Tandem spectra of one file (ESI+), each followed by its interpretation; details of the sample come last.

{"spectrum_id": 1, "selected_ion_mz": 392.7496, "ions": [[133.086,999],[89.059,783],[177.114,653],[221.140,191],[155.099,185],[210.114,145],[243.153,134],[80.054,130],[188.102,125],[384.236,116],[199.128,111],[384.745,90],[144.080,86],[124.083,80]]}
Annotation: Low-mass fragments fit 133.086 C6H13O3+, 89.059 C4H9O2+. No formula scored well. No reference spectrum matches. Retention time: 3.3 min.

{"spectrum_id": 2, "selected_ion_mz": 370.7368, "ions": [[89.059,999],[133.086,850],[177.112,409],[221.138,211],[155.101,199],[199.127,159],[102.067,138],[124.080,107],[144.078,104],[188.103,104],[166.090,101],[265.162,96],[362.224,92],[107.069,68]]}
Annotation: Low-mass fragments fit 133.086 C6H13O3+, 107.069 C4H11O3+, 89.059 C4H9O2+. No formula scored well. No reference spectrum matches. Retention time: 3.2 min.

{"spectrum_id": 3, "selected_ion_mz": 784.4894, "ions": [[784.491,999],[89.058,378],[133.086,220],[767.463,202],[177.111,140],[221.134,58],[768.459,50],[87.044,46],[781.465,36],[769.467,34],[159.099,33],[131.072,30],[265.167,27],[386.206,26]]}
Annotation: The ion is C34H74NO18+. Retention time: 3.3 min.

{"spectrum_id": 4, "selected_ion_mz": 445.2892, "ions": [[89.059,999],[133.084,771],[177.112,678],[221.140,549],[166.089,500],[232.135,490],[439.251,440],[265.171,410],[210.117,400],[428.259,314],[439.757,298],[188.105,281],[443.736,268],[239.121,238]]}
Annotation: Low-mass fragments fit 89.059 C4H9O2+. No formula scored well. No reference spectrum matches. Retention time: 3.4 min.

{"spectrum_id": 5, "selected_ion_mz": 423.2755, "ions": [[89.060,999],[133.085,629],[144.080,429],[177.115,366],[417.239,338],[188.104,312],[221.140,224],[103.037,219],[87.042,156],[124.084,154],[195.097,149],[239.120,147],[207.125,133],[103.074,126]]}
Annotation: Low-mass fragments fit 144.080 C10H10N+, 89.060 C4H9O2+. No formula scored well. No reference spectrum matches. Retention time: 3.3 min.

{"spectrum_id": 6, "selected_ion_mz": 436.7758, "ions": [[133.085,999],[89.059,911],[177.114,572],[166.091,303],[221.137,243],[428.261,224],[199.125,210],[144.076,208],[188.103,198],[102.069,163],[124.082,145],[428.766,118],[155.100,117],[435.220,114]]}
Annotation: Low-mass fragments fit 144.076 C5H10N3O2+, 89.059 C4H9O2+. No formula scored well. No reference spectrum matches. Retention time: 3.3 min.

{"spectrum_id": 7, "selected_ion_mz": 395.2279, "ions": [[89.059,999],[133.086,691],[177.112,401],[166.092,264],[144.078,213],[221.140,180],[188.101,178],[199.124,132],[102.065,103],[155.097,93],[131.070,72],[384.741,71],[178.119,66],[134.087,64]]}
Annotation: Low-mass fragments fit 102.065 C3H8N3O+, 89.059 C4H9O2+. No formula scored well. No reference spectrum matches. Retention time: 3.3 min.

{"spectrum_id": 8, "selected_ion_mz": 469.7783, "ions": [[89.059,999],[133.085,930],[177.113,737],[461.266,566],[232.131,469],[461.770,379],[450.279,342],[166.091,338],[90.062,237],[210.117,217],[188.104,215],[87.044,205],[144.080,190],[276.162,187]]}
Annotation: Low-mass fragments fit 89.059 C4H9O2+, 87.044 C4H7O2+. No formula scored well. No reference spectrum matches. Retention time: 3.4 min.

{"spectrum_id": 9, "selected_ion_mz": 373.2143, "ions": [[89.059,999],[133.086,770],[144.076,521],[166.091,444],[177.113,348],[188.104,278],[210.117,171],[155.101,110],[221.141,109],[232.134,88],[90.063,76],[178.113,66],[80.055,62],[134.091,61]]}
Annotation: Probably not a sample metabolite as such: magnesium adduct ion, MgC11H33N4O8+. (p = 0.58). Retention time: 3.2 min.

{"spectrum_id": 10, "selected_ion_mz": 726.4484, "ions": [[89.060,999,"C4H9O2+"],[723.440,913],[133.085,814,"C6H13O3+"],[724.443,620],[726.455,487],[87.043,381,"C4H7O2+"],[221.137,355,"C10H21O5+"],[177.112,315,"C8H17O4+"],[397.241,120,"C18H37O9+"],[724.389,120],[134.090,101],[175.094,98],[91.071,89],[283.176,86,"C12H27O7+"]]}
Annotation: Ion C31H68NO17+, likely [M+NH4]+ of C31H64O17; structure open. (p = 0.70). Retention time: 3.2 min.

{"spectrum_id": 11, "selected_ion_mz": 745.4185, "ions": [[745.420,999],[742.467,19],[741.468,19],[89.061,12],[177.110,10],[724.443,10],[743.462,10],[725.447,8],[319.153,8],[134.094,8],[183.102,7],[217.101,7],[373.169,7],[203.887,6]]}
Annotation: Ion formula probably C32H66NaO17+. A better scan would help confirm this. Retention time: 3.2 min.

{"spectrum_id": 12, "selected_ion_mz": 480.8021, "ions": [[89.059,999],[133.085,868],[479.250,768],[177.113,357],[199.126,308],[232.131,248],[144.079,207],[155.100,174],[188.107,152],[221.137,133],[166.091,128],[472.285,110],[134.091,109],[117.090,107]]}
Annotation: Low-mass fragments fit 89.059 C4H9O2+. No formula scored well. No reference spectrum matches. Retention time: 3.4 min.

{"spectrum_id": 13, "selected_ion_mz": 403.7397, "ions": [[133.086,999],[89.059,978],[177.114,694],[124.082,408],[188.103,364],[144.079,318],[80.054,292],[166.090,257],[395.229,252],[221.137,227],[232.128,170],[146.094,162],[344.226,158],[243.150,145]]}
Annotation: Low-mass fragments fit 89.059 C4H9O2+. No formula scored well. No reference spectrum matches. Retention time: 3.3 min.

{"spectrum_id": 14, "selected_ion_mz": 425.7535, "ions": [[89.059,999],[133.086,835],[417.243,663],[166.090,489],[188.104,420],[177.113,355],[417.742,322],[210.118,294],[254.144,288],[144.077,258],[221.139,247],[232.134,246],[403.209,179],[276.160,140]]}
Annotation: Low-mass fragments fit 89.059 C4H9O2+. No formula scored well. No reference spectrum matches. Retention time: 3.3 min.

{"spectrum_id": 15, "selected_ion_mz": 828.5153, "ions": [[828.517,999,"C36H78NO19+ precursor"],[133.087,341],[89.059,245,"C4H9O2+"],[87.043,140,"C4H7O2+"],[177.113,117,"C8H17O4+"],[811.491,103,"C36H75O19+ loss of NH3"],[812.498,44],[221.141,33],[157.090,29],[178.117,27],[265.166,27],[779.329,27],[467.161,27],[681.468,27]]}
Annotation: Ion formula probably C36H78NO19+. Likely class: Organooxygen compounds. (p = 0.84). Retention time: 3.3 min.

{"spectrum_id": 16, "selected_ion_mz": 315.1233, "ions": [[255.102,999,"C16H15O3+ loss of C2H4O2"],[223.077,559],[297.111,455,"C18H17O4+ loss of H2O"],[315.121,445,"C18H19O5+ precursor"],[195.081,386,"C14H11O+"],[224.079,142],[107.047,124],[240.079,110,"C15H12O3+•"],[167.083,95],[196.083,79],[242.092,77],[237.091,75,"C16H13O2+ loss of C2H6O3"],[298.109,72],[256.100,69]]}
Annotation: Ion C18H19O5+, likely [M+H]+ of C18H18O5; structure open. A better scan would help confirm this. (p = 0.75). Retention time: 3.3 min.

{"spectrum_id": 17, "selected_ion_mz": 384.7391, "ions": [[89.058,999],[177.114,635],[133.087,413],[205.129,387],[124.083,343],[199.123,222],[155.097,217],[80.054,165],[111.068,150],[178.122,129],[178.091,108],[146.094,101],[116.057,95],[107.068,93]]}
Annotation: No formula scored well. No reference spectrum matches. Retention time: 3.3 min.

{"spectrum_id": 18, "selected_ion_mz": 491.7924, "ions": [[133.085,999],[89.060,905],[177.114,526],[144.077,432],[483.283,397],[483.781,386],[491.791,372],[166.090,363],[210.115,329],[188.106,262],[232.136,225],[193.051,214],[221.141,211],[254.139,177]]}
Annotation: Low-mass fragments fit 89.060 C4H9O2+. No formula scored well. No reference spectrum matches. Retention time: 3.4 min.

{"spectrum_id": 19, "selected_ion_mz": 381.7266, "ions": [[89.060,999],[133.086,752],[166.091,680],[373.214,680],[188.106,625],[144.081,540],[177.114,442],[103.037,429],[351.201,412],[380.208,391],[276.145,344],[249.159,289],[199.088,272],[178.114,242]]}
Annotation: Low-mass fragments fit 144.081 C10H10N+, 89.060 C4H9O2+. No formula scored well. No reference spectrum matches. Retention time: 3.2 min.

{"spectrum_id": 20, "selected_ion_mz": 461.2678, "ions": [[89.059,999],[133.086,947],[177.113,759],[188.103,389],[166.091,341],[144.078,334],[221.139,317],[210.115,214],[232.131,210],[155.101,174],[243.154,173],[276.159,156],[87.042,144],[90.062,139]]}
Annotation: Low-mass fragments fit 133.086 C6H13O3+, 89.059 C4H9O2+. No formula scored well. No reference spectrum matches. Retention time: 3.4 min.

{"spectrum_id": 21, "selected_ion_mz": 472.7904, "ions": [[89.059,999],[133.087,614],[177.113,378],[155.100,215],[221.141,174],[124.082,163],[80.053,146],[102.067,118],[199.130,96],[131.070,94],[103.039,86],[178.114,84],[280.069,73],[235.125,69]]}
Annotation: Low-mass fragments fit 103.039 C4H7O3+, 89.059 C4H9O2+. No formula scored well. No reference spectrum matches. Retention time: 3.4 min.

{"spectrum_id": 22, "selected_ion_mz": 384.2370, "ions": [[89.059,999,"C4H9O2+"],[133.085,936,"C6H13O3+"],[177.113,529,"C8H17O4+"],[102.067,247],[155.101,246],[124.080,182],[146.095,146],[199.125,143],[221.140,96],[80.053,80],[87.044,67,"C4H7O2+"],[134.088,60],[265.163,45,"C12H25O6+"],[90.062,44]]}
Annotation: Ion formula probably C20H34NO6+. A better scan would help confirm this. (p = 0.86). Retention time: 3.2 min.

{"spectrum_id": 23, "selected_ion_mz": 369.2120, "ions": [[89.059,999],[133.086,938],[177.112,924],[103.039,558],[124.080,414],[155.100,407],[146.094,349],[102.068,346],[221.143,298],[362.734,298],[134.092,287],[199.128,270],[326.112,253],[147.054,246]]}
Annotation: Probably not a sample metabolite as such: magnesium adduct ion, MgC15H36NO5Cl+. (p = 0.52). Retention time: 3.2 min.

{"spectrum_id": 24, "selected_ion_mz": 401.2633, "ions": [[89.059,999,"C4H9O2+"],[133.085,897,"C6H13O3+"],[384.238,500,"C20H34NO6+ loss of NH3"],[177.114,389,"C11H15NO+•"],[221.138,357,"C10H21O5+"],[188.104,329],[395.227,300],[166.093,278],[144.079,235],[399.206,214],[384.739,212],[199.125,207],[232.130,160],[251.081,157]]}
Annotation: Ion formula probably C20H37N2O6+. A better scan would help confirm this. (p = 0.71). Retention time: 3.2 min.

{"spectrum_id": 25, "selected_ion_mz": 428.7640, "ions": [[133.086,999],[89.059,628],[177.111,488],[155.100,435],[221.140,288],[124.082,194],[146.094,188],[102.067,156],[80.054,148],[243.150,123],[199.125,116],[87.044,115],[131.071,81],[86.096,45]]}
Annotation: Low-mass fragments fit 131.071 C6H11O3+, 89.059 C4H9O2+, 87.044 C4H7O2+. No formula scored well. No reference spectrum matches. Retention time: 3.3 min.

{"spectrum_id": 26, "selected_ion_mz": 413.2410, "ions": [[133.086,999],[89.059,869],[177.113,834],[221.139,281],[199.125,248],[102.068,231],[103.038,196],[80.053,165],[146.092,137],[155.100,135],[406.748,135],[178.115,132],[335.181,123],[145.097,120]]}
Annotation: Probably not a sample metabolite as such: magnesium adduct ion, MgC15H39N3O6S+. (p = 0.61). Retention time: 3.3 min.

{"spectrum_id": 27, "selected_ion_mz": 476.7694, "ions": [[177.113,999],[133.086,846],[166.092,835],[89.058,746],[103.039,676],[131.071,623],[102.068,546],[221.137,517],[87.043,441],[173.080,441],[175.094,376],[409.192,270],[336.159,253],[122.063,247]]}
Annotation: Low-mass fragments fit 103.039 C4H7O3+. No formula scored well. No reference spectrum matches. Retention time: 3.4 min.

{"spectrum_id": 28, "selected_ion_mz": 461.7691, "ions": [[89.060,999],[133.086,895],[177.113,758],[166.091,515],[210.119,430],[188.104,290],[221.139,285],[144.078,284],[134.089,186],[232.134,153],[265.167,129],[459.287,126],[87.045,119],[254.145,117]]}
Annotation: Low-mass fragments fit 89.060 C4H9O2+. No formula scored well. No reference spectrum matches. Retention time: 3.4 min.

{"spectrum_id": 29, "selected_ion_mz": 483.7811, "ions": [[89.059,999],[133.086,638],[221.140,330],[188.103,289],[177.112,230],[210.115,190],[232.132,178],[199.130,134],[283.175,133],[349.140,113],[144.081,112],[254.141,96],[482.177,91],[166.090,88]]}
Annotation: Low-mass fragments fit 144.081 C10H10N+, 89.059 C4H9O2+. No formula scored well. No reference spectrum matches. Retention time: 3.4 min.

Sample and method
Sample origin: Homo sapiens
Instrument: maXis
Study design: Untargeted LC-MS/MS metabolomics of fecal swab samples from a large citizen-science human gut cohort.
Clinical group: unhealthy (not otherwise specified)
Extract: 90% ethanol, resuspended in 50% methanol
Material: feces
Dataset: AmericanGut3K dataset
